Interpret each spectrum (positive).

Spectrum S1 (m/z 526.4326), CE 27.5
> 463.9341:7.3
> 327.2025:23.2 C14H31O8+
> 283.1758:8.9 C12H27O7+
> 278.1762:6.8
> 264.9297:8.0
> 251.8976:6.8
> 245.8925:6.5
> 216.9232:8.0
> 206.8946:15.6
> 177.1126:20.1
> 171.9478:7.8
> 149.1176:17.2 C7H17O3+
> 133.0863:84.4
> 128.9539:41.7
> 123.9471:5.9
> 107.0708:11.1 C4H11O3+
> 97.0084:16.1
> 89.0604:100.0
> 73.9962:7.4
> 59.9069:6.0
> 56.0269:5.7
> 51.9975:6.5
Assignment: Ion C27H60NO8+, likely [M+NH4]+ of C27H56O8; structure open. Class: Organooxygen compounds. Estimated probability 0.90. RT = 9.9 min.
Possible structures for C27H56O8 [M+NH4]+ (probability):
  CCCCCCCCCCCCCOCCOCCOCCOCCOCCOCCOCCO (0.27)
  CC(C)CCCCCCCCCCOCCOCCOCCOCCOCCOCCOCCO (0.07)
  CCCCCCCCCCCC(C)OCCOCCOCCOCCOCCOCCOCCO (in silico) (0.04)
  other (0.62)

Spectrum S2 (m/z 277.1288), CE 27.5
> 217.1071:7.6 C10H17O5+
> 157.0499:100.0 C7H9O4+
> 133.0499:9.2 C5H9O4+
> 105.0189:4.5 C3H5O4+
> 97.0084:4.1
> 90.9773:4.8
> 82.9456:14.1
> 80.9486:11.3
Assignment: [M+H]+ of C12H20O7, probably Triethyl citrate, CCOC(=O)CC(O)(CC(=O)OCC)C(=O)OCC. Class: Carboxylic acids and derivatives. Estimated probability 0.88. RT = 9.9 min.
Possible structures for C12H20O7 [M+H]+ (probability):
  Triethyl citrate, CCOC(=O)CC(O)(CC(=O)OCC)C(=O)OCC (0.88)
  other (0.12)

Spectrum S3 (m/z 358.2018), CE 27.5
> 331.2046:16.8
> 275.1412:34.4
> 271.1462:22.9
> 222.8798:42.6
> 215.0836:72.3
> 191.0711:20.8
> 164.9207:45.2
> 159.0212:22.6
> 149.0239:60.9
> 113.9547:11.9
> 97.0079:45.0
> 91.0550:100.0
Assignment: Tentative composition C21H28NO4+. A better scan would help confirm this. Much of the strong signal is not assigned to this ion. RT = 9.9 min

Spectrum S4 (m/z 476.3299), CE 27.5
> 463.2973:14.1
> 407.2354:23.1
> 403.2406:28.7 C24H36O3P+
> 368.2568:3.7
> 364.4401:4.7
> 347.1774:100.0 C20H28O3P+
> 340.0809:3.6
> 291.1148:21.4 C16H20O3P+
> 164.9209:8.2
> 133.0863:7.7
> 128.9539:9.2
> 120.9284:4.3
> 97.0078:10.0
> 89.0605:7.0
> 81.9653:3.8
> 73.0913:3.3
> 57.0707:4.8 C4H9+
> 54.0721:4.5
Assignment: Tentatively bis(2,4-ditert-butylphenyl) hydrogen phosphite, CC(C)(C)c1ccc(OP(O)Oc2ccc(C(C)(C)C)cc2C(C)(C)C)c(C(C)(C)C)c1 (C28H43O3P, [M+NH4]+). Class: Benzene and substituted derivatives. Estimated probability 0.55. RT = 9.9 min.
Possible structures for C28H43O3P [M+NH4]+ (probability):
  bis(2,4-ditert-butylphenyl) hydrogen phosphite, CC(C)(C)c1ccc(OP(O)Oc2ccc(C(C)(C)C)cc2C(C)(C)C)c(C(C)(C)C)c1 (0.55)
  other (0.45)

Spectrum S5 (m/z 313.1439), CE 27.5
> 275.1413:5.2
> 219.0784:3.6
> 215.0835:8.4
> 209.0813:6.6 C11H13O4+
> 191.0706:5.4 C11H11O3+
> 159.0210:12.7
> 149.0237:28.9 C8H5O3+
> 91.0549:100.0 C7H7+
> 59.0500:4.2 C3H7O+
> 57.0708:3.5
Assignment: [M+H]+ of C19H20O4; probably Benzyl butyl phthalate, CCCCOC(=O)c1ccccc1C(=O)OCc1ccccc1 or a near isomer. Class: Benzene and substituted derivatives. Estimated probability 0.83. RT = 9.9 min.
Possible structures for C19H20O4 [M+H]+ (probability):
  Benzyl butyl phthalate, CCCCOC(=O)c1ccccc1C(=O)OCc1ccccc1 (0.83)
  other (0.17)

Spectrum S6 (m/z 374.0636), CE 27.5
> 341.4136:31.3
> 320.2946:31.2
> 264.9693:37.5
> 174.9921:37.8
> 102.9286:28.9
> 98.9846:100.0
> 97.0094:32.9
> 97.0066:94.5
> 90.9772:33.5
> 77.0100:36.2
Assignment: Reads as inorganic or metal-containing ion. A better scan would help confirm this. Estimated probability 0.78. RT = 9.8 min

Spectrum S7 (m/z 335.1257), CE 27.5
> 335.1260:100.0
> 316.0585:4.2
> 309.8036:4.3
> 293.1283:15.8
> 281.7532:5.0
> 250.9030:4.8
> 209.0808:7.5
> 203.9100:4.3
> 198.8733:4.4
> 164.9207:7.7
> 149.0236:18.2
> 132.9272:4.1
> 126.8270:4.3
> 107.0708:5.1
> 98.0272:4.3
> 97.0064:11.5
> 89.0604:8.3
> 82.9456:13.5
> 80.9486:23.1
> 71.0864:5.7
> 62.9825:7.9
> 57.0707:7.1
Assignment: Ion formula C19H20NaO4+; adduct and structure open. This ion alone may not settle the call. RT = 9.9 min

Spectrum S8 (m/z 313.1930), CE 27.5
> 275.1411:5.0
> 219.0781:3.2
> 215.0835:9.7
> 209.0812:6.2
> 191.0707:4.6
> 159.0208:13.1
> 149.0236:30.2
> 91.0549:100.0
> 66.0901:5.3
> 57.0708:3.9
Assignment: By mass alone: 91.0549 C7H7+. Ranked ion formulas (unconfirmed): C17H30O3P+ (score 0.35, explains 69%). The spectrum may be mixed. RT = 9.9 min

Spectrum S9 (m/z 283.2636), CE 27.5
> 283.2636:100.0 C18H35O2+ precursor
> 247.2424:11.6 C18H31+
> 171.0241:30.2
> 164.9209:36.0
> 149.1327:20.2 C11H17+
> 147.9989:11.6
> 135.1172:19.0 C10H15+
> 133.0863:15.6
> 123.1172:16.6 C9H15+
> 121.1015:13.0 C9H13+
> 114.9618:17.9
> 109.1016:31.0 C8H13+
> 107.0860:11.4 C8H11+
> 97.1017:20.9 C7H13+
> 97.0077:14.1
> 95.0862:52.5 C7H11+
> 89.0603:33.4
> 83.0862:26.5 C6H11+
> 81.0706:34.8 C6H9+
> 71.0500:12.4 C4H7O+
> 69.0707:25.1 C5H9+
> 57.0707:20.1 C4H9+
Assignment: Ion C18H35O2+, likely [M+H]+ of C18H34O2; structure open. Estimated probability 0.78. RT = 9.9 min

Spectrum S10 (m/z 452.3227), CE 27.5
> 317.1965:25.6
> 261.1338:12.8
> 255.1598:15.3
> 239.1495:25.1 C10H23O6+
> 217.1076:31.2 C10H17O5+
> 180.8952:7.0
> 177.1128:4.7 C8H17O4+
> 173.0814:11.0 C8H13O4+
> 163.1332:100.0 C8H19O3+ (*OCCOCCOCCCC)
> 157.0863:15.2 C8H13O3+
> 155.0706:68.5 C8H11O3+
> 149.1177:17.5 C7H17O3+
> 145.1226:72.5 C8H17O2+ (*CCOCCOCCCC)
> 133.0863:53.8 C6H13O3+
> 107.0708:12.9 C4H11O3+
> 101.0967:10.0 C6H13O+ (*CCOCCCC)
> 97.0084:6.7
> 89.0604:89.0 C4H9O2+
> 82.9457:5.4
> 80.9486:6.0
> 71.0864:5.1 C5H11+
> 57.0708:13.3 C4H9+ (*CCCC)
Assignment: [M+NH4]+ of C22H42O8, probably Bis[2-(2-butoxyethoxy)ethyl] hexandioate, CCCCOCCOCCOC(=O)CCCCC(=O)OCCOCCOCCCC. Estimated probability 0.72. RT = 9.9 min.
Possible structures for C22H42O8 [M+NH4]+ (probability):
  Bis[2-(2-butoxyethoxy)ethyl] hexandioate, CCCCOCCOCCOC(=O)CCCCC(=O)OCCOCCOCCCC (0.72)
  other (0.28)

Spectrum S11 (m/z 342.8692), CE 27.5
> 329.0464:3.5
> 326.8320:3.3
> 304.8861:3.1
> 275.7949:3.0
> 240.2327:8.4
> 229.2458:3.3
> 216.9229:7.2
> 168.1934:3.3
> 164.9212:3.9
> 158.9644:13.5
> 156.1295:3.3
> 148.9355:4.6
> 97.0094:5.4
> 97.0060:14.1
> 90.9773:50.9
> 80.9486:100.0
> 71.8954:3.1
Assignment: Reads as inorganic or metal-containing ion. Estimated probability 0.80. RT = 9.9 min

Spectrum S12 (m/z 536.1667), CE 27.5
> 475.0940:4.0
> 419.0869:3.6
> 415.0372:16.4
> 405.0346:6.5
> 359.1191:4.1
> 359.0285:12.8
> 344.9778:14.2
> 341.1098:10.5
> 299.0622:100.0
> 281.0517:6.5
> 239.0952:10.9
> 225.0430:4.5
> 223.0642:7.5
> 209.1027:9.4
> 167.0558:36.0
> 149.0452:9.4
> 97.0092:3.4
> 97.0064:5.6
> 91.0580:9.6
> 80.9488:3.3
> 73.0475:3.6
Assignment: Reads as siloxane background ion. Estimated probability 0.95. RT = 9.9 min

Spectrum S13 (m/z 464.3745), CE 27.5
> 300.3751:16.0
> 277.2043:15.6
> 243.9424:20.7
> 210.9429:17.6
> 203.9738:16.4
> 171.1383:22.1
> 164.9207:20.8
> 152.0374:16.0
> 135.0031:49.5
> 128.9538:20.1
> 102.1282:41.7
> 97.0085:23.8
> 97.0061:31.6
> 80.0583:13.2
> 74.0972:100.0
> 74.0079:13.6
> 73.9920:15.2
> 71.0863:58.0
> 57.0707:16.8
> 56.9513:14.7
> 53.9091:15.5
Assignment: Tentative composition C28H50NO4+. RT = 9.8 min

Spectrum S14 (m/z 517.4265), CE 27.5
> 494.2981:8.4
> 375.2267:7.7
> 311.0507:6.9
> 158.9645:7.5
> 154.1592:6.8
> 149.8074:8.1
> 149.0235:36.9 C8H5O3+
> 132.9209:7.1
> 126.9292:7.1
> 99.1175:15.8 C7H15+
> 97.0067:22.5
> 85.1019:66.3 C6H13+
> 78.9977:6.7
> 71.0863:99.7 C5H11+
> 57.0708:100.0 C4H9+
> 56.9179:6.3
Assignment: Tentative composition C33H57O4+. Estimated probability 0.66. RT = 9.9 min

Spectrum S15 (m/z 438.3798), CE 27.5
> 380.7166:4.8
> 280.9635:4.3
> 239.1490:57.5 C10H23O6+
> 216.9232:10.1
> 177.1125:15.4
> 158.9641:5.4
> 151.0968:11.8 C6H15O4+
> 149.1177:11.1 C7H17O3+
> 149.0235:7.4
> 141.8464:4.6
> 133.0862:92.2
> 128.9541:10.8
> 107.9672:9.4
> 107.0708:8.9 C4H11O3+
> 98.9193:7.1
> 97.0077:11.7
> 90.9773:11.2
> 89.0604:100.0
> 87.0811:4.3 C5H11O+
> 80.9485:16.2
> 71.0862:6.7 C5H11+
> 57.0708:9.6 C4H9+
Assignment: Ion C23H52NO6+, likely [M+NH4]+ of C23H48O6; structure open. Class: Organooxygen compounds. Estimated probability 0.86. RT = 9.9 min.
Possible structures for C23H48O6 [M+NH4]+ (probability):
  2-[2-[2-[2-(2-tridecoxyethoxy)ethoxy]ethoxy]ethoxy]ethanol, CCCCCCCCCCCCCOCCOCCOCCOCCOCCO (0.13)
  CCCCCCCCCCCC(C)OCCOCCOCCOCCOCCO (in silico) (0.08)
  CCCCCCCC(CCCCC)OCCOCCOCCOCCOCCO (0.03)
  other (0.76)

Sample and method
Source: Homo sapiens
Mass spectrometer: Thermo Q Exactive Orbitrap
This injection: material: Adipocyte spheroids; time: day 12; extract: hexane phase; method: hexane phase; reversed phase C18; positive mode; treatment: adipogenic differentiation cocktail; strain: TERT-hWA
Title: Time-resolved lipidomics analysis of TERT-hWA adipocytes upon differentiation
